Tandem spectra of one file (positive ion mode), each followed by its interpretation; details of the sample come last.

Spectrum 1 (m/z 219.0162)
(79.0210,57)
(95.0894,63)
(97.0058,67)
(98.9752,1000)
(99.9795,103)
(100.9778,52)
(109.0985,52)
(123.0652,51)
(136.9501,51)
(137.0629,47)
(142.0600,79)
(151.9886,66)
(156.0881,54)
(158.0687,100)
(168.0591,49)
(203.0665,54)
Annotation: Likely inorganic or metal-containing ion. A better scan would help confirm this. Estimated probability 0.78. Observed at 175 s.

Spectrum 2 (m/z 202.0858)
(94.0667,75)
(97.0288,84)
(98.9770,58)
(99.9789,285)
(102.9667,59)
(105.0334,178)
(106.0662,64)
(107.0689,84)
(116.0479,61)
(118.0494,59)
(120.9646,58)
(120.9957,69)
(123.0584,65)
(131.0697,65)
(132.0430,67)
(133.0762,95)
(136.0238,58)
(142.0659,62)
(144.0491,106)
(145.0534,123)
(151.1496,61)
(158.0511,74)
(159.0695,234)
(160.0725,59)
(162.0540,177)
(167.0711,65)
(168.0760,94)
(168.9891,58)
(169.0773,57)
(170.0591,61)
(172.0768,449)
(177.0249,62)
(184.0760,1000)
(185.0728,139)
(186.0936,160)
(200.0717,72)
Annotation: Losses from the precursor: H2O to 184.0760. Small ions: 97.0288 C5H5O2+. Observed at 201 s.

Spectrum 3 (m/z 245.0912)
(116.0501,77)
(117.0561,28)
(129.0432,66)
(130.0645,54) [C9H8N+]
(142.0514,239) [C9H6N2+•]
(143.0576,36)
(145.0764,25)
(156.0692,87)
(157.0755,1000) [C10H9N2+ loss of C3H4O3]
(158.0817,106)
(171.0549,245) [C10H7N2O+ loss of C3H6O2]
(172.0577,34)
(185.0707,267) [C11H9N2O+ loss of C2H4O2]
(186.0771,144) [C11H10N2O+•]
(187.0795,21)
(201.0641,27)
(213.0652,240) [C12H9N2O2+ loss of CH4O]
(214.0682,36)
(217.0980,84)
Annotation: C13H13N2O3+; most likely C13H12N2O3 as [M+H]+. No structure assigned. Estimated probability 0.86. Observed at 216 s.

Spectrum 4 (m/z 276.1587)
(98.9749,64)
(130.0667,37)
(132.9561,28)
(139.0160,29)
(144.0426,42)
(146.0598,39)
(147.0677,30)
(154.0079,27)
(158.0603,265) [C10H8NO+]
(159.0683,347) [C10H9NO+•]
(160.0735,97)
(162.0565,125)
(163.0638,42)
(167.9532,27)
(172.0764,232)
(173.0798,60)
(174.0536,51) [C10H8NO2+]
(175.0632,147)
(176.0710,80)
(176.9891,65)
(184.0760,91)
(186.0909,198) [C12H12NO+ loss of C4H10O2]
(187.0475,29)
(188.0685,33)
(197.0703,37)
(197.0844,45)
(198.0932,74)
(202.0916,39)
(203.0879,29)
(212.1112,34)
(233.1357,56)
(240.1365,69) [C16H18NO+ loss of 2 H2O]
(241.1399,34)
(258.1486,1000) [C16H20NO2+ loss of H2O]
(259.1551,238) [C16H21NO2+•]
(276.1584,128) [C16H22NO3+ (precursor)]
Annotation: The ion is C16H22NO3+. A better scan would help confirm this. Estimated probability 0.97. Observed at 222 s.

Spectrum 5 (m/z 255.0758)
(67.0296,60) [C3H3N2+]
(97.0645,43)
(112.0568,46)
(114.9469,111)
(131.0370,55)
(131.9579,53)
(132.9582,164)
(133.9590,56)
(135.1144,45)
(139.0975,39)
(140.9586,39)
(142.0522,40)
(142.9542,153)
(144.0916,50)
(147.0683,38)
(155.9726,102)
(158.9410,43)
(173.9635,70)
(179.0577,41)
(180.0679,1000) [C12H8N2+•]
(181.0703,260)
(184.0740,41) [C12H10NO+ loss of C2HNO2]
(198.9996,40)
(199.0349,53)
(200.0782,44)
(208.0629,653) [C13H8N2O+•]
(209.0658,159)
(210.0784,55)
(212.0339,44)
(212.0559,39)
(223.0531,39)
(223.0888,47)
(226.0428,50)
(226.0755,44)
(237.0660,139) [C14H9N2O2+ loss of H2O]
(238.0666,64)
Annotation: C14H11N2O3+; most likely C14H10N2O3 as [M+H]+. No structure assigned. Estimated probability 0.81. Observed at 243 s.

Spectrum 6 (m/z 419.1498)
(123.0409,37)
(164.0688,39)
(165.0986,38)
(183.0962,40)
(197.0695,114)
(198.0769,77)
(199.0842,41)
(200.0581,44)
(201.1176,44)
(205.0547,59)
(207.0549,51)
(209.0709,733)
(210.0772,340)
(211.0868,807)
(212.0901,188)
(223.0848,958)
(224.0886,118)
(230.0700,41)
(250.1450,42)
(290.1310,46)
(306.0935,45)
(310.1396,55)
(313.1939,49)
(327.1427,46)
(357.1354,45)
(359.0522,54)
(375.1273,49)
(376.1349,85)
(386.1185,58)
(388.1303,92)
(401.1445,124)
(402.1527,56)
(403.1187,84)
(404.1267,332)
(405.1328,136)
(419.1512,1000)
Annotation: Unknown. Observed at 247 s.

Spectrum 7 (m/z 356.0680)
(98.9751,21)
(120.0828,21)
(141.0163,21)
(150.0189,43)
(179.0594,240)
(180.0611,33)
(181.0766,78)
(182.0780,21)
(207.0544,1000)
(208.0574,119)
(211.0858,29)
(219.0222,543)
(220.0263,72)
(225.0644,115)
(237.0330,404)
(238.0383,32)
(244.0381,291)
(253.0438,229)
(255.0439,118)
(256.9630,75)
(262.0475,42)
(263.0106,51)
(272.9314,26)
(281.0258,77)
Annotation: No annotation. Observed at 266 s.

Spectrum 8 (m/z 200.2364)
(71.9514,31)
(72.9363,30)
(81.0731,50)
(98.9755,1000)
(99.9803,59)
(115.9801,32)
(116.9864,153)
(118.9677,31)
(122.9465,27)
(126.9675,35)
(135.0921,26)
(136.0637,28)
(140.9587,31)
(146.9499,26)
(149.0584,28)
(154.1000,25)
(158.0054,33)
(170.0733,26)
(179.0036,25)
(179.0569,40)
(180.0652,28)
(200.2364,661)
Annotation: Best ion formula, uncertain: C13H30N+. Some main peaks are unassigned, so the spectrum may be mixed. Observed at 269 s.

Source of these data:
Species: Pseudomonas aeruginosa
Mass spectrometer: impact
Preparation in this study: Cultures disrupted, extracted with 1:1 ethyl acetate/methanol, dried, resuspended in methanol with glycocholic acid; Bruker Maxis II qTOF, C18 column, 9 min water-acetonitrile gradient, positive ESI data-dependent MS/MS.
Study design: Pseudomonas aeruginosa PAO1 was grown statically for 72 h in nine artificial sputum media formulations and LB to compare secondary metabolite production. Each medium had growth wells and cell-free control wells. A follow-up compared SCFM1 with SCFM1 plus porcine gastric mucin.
Sample: medium: SDSU artificial sputum medium; setting: static 24-well plate, 37 C; porcine gastric mucin % w/v: 2; strain: PAO1; time: 72 h
Dataset: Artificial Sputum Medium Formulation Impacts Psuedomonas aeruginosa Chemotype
Keywords: artificial sputum medium, ASM, Biofilm
MassIVE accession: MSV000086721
